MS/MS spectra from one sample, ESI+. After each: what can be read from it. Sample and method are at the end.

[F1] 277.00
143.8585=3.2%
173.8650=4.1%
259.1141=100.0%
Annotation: Likely inorganic or metal-containing ion. A better scan would help confirm this. (p = 0.78). RT 227 s.

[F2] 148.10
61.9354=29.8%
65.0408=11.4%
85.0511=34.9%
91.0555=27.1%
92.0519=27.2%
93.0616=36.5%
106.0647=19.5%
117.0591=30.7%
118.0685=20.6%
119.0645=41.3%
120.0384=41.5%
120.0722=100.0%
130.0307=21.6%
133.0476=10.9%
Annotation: By mass alone: 106.0647 C7H8N+. No formula scored well. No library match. RT 229 s.

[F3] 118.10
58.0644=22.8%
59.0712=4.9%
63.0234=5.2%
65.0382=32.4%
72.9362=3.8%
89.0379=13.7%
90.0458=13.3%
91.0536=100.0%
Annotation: No formula scored well. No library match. RT 229 s.

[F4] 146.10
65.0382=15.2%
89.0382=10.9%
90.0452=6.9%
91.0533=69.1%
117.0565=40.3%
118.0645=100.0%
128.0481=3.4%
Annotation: Likely inorganic or metal-containing ion. A better scan would help confirm this. (p = 0.78). RT 229 s.

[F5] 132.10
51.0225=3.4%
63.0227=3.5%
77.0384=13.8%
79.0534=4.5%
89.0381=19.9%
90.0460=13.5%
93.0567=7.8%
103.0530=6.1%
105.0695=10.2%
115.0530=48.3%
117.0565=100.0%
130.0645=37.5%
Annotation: No formula scored well. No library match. RT 229 s.

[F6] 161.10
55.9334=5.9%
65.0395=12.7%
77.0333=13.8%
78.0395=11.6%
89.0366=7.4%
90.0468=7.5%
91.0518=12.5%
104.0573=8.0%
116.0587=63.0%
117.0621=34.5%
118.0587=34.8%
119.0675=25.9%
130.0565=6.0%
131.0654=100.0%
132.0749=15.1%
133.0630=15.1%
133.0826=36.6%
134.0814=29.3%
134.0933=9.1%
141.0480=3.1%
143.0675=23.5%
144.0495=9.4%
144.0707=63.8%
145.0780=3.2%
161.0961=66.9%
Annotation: Likely inorganic or metal-containing ion. A better scan would help confirm this. (p = 0.78). RT 229 s.

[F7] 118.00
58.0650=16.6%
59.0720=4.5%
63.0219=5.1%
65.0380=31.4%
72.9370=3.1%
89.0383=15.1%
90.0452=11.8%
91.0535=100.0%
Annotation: Likely inorganic or metal-containing ion. A better scan would help confirm this. (p = 0.78). RT 229 s.

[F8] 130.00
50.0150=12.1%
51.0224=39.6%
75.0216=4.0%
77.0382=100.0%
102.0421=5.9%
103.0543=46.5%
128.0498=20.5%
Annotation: Likely inorganic or metal-containing ion. A better scan would help confirm this. (p = 0.78). RT 230 s.

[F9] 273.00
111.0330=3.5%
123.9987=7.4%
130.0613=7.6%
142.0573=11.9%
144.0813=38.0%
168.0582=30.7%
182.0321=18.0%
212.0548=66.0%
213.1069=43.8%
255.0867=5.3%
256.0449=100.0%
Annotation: Likely inorganic or metal-containing ion. A better scan would help confirm this. (p = 0.78). RT 230 s.

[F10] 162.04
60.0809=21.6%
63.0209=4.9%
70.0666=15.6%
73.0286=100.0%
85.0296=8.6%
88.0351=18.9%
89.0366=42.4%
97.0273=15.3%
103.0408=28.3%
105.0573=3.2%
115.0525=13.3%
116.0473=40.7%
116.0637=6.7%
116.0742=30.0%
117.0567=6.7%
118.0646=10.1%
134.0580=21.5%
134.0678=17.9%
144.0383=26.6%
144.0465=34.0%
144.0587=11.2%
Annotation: By mass alone: 73.0286 C3H5O2+. No formula scored well. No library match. RT 231 s.

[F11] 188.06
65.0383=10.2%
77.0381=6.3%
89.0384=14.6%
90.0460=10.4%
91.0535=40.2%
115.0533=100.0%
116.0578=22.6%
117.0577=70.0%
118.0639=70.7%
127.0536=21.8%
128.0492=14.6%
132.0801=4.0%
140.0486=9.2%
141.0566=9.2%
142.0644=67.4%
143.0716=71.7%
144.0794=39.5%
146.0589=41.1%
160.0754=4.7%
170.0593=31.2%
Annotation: Likely inorganic or metal-containing ion. A better scan would help confirm this. (p = 0.78). RT 231 s.

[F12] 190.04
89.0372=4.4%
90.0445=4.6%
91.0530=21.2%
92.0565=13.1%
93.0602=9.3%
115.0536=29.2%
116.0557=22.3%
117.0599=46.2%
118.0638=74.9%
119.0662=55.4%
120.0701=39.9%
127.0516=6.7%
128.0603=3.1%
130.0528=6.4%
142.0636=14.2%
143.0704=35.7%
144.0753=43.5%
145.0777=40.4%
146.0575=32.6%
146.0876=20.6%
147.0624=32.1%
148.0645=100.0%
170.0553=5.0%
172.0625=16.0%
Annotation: Likely inorganic or metal-containing ion. A better scan would help confirm this. (p = 0.78). RT 231 s.

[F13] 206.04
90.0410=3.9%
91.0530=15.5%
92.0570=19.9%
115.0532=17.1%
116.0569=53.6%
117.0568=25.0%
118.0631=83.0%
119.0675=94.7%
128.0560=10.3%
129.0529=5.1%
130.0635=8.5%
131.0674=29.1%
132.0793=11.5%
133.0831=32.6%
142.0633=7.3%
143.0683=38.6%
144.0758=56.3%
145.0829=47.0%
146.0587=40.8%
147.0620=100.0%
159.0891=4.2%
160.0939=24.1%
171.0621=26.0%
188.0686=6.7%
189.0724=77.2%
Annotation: Likely siloxane background ion. A better scan would help confirm this. (p = 0.93). RT 231 s.

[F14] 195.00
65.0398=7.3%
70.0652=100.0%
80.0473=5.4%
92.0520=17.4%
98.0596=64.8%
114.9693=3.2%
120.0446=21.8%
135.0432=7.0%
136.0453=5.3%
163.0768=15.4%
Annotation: No formula scored well. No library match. RT 233 s.

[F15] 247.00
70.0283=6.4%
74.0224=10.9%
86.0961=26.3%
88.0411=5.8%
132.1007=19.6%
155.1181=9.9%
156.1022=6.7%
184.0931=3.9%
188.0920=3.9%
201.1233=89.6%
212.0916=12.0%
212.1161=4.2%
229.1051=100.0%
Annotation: Likely inorganic or metal-containing ion. A better scan would help confirm this. (p = 0.78). RT 233 s.

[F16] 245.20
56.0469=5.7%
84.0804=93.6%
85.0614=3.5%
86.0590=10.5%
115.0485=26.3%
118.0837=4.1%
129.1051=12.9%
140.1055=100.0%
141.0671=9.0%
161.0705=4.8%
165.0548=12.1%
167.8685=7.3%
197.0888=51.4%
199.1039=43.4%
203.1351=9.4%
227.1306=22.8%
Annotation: Likely inorganic or metal-containing ion. A better scan would help confirm this. (p = 0.78). RT 235 s.

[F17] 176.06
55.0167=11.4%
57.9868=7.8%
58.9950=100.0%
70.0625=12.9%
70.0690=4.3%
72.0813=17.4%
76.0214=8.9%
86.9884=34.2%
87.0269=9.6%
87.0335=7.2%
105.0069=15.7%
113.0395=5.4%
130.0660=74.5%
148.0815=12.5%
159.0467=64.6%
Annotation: Likely inorganic or metal-containing ion. A better scan would help confirm this. (p = 0.78). RT 236 s.

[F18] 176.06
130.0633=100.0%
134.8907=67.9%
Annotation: Likely inorganic or metal-containing ion. A better scan would help confirm this. (p = 0.78). RT 241 s.

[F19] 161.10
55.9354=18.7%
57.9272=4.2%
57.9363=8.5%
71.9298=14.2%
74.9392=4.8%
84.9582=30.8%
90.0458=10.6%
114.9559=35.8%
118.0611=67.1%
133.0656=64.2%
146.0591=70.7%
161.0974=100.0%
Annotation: Likely inorganic or metal-containing ion. A better scan would help confirm this. (p = 0.78). RT 253 s.

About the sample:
Organism or sample type: Mus musculus
Instrument: ABI Sciex 5600 TripleTOF
Study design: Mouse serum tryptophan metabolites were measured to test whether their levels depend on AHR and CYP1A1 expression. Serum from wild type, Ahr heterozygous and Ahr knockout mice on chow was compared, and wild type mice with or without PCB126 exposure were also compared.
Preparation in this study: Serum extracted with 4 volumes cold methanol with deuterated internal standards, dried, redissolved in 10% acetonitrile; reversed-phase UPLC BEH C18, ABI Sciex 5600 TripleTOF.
Material: serum
Treatment: none (chow diet)
Genotype: Ahr knockout (Ahr-/-)
Sample: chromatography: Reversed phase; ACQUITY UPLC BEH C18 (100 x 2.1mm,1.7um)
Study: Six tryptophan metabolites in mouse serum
